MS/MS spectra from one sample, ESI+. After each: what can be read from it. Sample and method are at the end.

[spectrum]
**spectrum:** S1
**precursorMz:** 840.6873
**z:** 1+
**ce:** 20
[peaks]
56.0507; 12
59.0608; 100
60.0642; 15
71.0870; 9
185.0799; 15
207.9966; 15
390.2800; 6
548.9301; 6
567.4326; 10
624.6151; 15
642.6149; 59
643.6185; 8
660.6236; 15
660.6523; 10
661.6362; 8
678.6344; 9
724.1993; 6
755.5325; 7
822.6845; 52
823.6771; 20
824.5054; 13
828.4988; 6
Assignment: Small ions: 71.0870 C5H11+, 59.0608 C2H7N2+, 56.0507 C3H6N+. The spectrum may be mixed. RT = 12.1 min

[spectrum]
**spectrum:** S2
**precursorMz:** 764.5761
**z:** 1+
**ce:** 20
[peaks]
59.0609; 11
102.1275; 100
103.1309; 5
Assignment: Small ions: 102.1275 C6H16N+, 59.0609 C2H7N2+. RT = 12.1 min

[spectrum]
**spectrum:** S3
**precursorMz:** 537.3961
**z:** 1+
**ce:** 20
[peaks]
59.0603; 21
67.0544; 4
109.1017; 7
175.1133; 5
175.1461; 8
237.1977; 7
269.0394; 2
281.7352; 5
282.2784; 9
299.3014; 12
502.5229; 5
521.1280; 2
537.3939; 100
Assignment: Small ions: 109.1017 C8H13+, 59.0603 C2H7N2+. RT = 12.1 min

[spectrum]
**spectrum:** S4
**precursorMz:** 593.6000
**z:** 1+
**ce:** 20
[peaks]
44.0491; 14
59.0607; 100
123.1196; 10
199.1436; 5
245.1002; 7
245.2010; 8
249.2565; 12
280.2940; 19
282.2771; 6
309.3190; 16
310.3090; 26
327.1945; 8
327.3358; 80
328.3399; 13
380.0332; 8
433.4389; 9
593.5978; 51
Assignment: Ion formula probably C38H77N2O2+. The call may need more than this one scan. Estimated probability 0.74. RT = 12.1 min.
Fragment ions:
  m/z 44.0491 C2H6N+
  m/z 59.0607 C2H7N2+
  m/z 199.1436 C10H19N2O2+
  m/z 249.2565 C18H33+
  m/z 282.2771 C18H36NO+
  m/z 310.3090 C20H40NO+
  m/z 327.3358 C20H43N2O+
  m/z 433.4389 C30H57O+
  m/z 593.5978 precursor
Chance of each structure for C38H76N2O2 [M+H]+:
  CCCCCCCCCCCCCCCCCC(=O)NCCNC(=O)CCCCCCCCCCCCCCCCC 0.45
  N-(2-aminoethyl)-N-octadecanoyloctadecanamide, CCCCCCCCCCCCCCCCCC(=O)N(CCN)C(=O)CCCCCCCCCCCCCCCCC 0.03
  not listed 0.52

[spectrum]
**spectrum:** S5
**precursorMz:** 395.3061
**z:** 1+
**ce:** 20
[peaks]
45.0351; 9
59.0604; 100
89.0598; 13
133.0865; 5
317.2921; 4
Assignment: Small ions: 89.0598 C4H9O2+, 59.0604 C2H7N2+, 45.0351 C2H5O+. RT = 12.1 min

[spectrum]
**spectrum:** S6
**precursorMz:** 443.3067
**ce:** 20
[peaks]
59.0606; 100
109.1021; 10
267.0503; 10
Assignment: Small ions: 109.1021 C8H13+, 59.0606 C2H7N2+. Tentative formulas, best first: C30H39N2O+ 0.19. RT = 12.2 min

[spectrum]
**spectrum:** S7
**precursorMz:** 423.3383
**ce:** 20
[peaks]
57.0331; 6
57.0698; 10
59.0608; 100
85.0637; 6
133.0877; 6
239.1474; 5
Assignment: Small ions: 59.0608 C2H7N2+, 57.0698 C4H9+, 57.0331 C3H5O+. Tentative formulas, best first: C28H43N2O+ 0.42. RT = 12.2 min

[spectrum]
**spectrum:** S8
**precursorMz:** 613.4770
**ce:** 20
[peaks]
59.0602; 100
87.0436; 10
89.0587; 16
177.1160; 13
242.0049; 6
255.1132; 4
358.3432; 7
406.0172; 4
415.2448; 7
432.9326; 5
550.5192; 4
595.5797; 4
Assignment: Small ions: 89.0587 C4H9O2+, 87.0436 C4H7O2+, 59.0602 C2H7N2+. RT = 12.2 min

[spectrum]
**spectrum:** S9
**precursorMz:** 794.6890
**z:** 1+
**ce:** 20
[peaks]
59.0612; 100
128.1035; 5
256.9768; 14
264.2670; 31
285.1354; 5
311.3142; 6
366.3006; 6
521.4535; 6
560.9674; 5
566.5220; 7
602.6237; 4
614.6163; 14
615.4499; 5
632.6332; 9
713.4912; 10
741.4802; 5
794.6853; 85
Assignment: The ion is C48H92NO7+. This ion alone may not settle the call. RT = 12.2 min

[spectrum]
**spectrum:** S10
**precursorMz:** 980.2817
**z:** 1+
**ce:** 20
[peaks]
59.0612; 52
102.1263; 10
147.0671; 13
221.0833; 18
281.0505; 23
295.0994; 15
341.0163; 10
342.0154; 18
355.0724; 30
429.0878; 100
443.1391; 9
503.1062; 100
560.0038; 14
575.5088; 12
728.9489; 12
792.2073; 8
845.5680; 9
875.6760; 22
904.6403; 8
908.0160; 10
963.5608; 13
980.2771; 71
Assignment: Small ions: 102.1263 C6H16N+, 59.0612 C2H7N2+. RT = 12.2 min

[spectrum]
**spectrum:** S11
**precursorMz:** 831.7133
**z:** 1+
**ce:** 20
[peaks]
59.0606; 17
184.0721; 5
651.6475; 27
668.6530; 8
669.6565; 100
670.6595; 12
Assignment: The ion is C48H96NO9+. The selected precursor is its M+1 isotope peak. Estimated probability 0.93. RT = 12.2 min

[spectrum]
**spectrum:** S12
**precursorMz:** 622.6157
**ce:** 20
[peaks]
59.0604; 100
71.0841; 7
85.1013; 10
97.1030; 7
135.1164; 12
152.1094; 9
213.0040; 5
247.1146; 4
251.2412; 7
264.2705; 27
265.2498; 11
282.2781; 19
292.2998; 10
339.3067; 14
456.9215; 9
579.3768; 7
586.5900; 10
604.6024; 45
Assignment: Losses from the precursor: H2O to 604.6024. Small ions: 85.1013 C6H13+, 71.0841 C5H11+, 59.0604 C2H7N2+. RT = 12.2 min

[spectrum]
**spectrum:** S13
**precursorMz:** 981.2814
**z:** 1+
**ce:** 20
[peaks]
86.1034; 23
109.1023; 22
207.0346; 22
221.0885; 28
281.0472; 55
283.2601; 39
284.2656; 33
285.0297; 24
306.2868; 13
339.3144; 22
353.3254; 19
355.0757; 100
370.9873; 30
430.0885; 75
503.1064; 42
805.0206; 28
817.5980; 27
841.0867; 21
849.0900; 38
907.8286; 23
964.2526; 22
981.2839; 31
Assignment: Losses from the precursor: NH3 to 964.2526. Small ions: 109.1023 C8H13+. RT = 12.2 min

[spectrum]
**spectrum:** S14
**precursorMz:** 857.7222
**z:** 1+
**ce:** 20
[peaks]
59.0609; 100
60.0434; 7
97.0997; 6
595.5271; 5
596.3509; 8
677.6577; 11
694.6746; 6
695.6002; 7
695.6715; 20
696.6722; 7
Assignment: Losses from the precursor: C6H10O5 to 695.6715, C6H12O6 to 677.6577. Small ions: 97.0997 C7H13+, 60.0434 C2H6NO+, 59.0609 C2H7N2+. RT = 12.3 min

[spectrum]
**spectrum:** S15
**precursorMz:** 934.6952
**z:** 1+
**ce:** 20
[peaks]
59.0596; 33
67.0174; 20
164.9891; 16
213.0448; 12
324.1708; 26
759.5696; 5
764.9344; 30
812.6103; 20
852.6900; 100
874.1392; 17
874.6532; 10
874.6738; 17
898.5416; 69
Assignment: Losses from the precursor: C2H4O2 to 874.6738. Small ions: 59.0596 C2H7N2+. RT = 12.3 min

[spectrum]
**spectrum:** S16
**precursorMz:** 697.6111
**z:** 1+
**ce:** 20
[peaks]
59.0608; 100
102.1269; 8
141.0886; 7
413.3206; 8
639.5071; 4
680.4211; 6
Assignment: Small ions: 102.1269 C6H16N+, 59.0608 C2H7N2+. RT = 12.3 min

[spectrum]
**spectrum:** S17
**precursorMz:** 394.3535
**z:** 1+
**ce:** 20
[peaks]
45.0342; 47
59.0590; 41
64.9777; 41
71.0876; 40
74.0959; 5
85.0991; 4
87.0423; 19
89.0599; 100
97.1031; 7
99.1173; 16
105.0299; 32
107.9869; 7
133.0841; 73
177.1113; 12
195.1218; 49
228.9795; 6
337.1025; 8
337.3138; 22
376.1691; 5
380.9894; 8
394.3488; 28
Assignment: [M+NH4]+ of C21H44O5; a weak lead is 2-[2-[2-(2-tridecoxyethoxy)ethoxy]ethoxy]ethanol, CCCCCCCCCCCCCOCCOCCOCCOCCO or something close to it. Estimated probability 0.58. RT = 12.3 min.
Fragment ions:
  m/z 45.0342 C2H5O+
  m/z 85.0991 C6H13+
  m/z 87.0423 C4H7O2+
  m/z 99.1173 C7H15+
  m/z 195.1218 C8H19O5+
  m/z 394.3488 precursor
Chance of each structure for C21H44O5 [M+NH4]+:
  2-[2-[2-(2-tridecoxyethoxy)ethoxy]ethoxy]ethanol, CCCCCCCCCCCCCOCCOCCOCCOCCO 0.58
  not listed 0.42

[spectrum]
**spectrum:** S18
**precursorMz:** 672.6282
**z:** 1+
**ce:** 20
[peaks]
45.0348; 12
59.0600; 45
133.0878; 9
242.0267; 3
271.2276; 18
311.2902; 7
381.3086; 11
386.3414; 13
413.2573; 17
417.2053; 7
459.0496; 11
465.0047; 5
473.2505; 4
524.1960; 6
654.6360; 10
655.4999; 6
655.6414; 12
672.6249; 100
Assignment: Small ions: 59.0600 C2H7N2+, 45.0348 C2H5O+. RT = 12.3 min

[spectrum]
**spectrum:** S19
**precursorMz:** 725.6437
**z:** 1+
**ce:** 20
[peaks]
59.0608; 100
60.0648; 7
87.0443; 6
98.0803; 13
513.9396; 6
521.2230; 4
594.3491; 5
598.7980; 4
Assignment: Small ions: 87.0443 C4H7O2+, 59.0608 C2H7N2+. RT = 12.5 min

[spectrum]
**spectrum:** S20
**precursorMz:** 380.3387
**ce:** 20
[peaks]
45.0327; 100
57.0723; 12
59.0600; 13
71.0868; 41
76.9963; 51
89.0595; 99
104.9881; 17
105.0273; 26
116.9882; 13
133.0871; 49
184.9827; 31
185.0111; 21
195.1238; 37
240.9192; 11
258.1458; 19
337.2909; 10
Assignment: Small ions: 89.0595 C4H9O2+, 71.0868 C5H11+, 59.0600 C2H7N2+, 45.0327 C2H5O+. RT = 12.7 min

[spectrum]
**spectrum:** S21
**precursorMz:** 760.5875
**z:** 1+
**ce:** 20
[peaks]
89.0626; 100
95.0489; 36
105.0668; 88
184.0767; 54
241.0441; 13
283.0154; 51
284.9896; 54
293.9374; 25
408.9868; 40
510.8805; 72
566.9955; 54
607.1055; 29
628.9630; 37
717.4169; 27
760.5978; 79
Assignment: Ion formula probably C42H83NO8P+. RT = 13.3 min

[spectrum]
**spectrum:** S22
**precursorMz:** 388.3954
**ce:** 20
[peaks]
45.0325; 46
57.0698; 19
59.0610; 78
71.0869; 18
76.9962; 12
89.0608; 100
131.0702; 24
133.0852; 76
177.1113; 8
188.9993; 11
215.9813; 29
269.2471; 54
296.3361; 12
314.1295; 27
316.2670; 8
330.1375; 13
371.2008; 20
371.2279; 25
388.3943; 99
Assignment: Small ions: 89.0608 C4H9O2+, 71.0869 C5H11+, 59.0610 C2H7N2+, 57.0698 C4H9+, 45.0325 C2H5O+. The spectrum may be mixed. RT = 13.7 min

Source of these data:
Study organism: Mesocricetus auratus
Instrument: Agilent 6545 QTOF
This injection: material: Brain; chromatography: Reversed phase; Agilent InfinityLab Poroshell 120 EC-C18 (100 x 3mm,2.7um)
Dataset: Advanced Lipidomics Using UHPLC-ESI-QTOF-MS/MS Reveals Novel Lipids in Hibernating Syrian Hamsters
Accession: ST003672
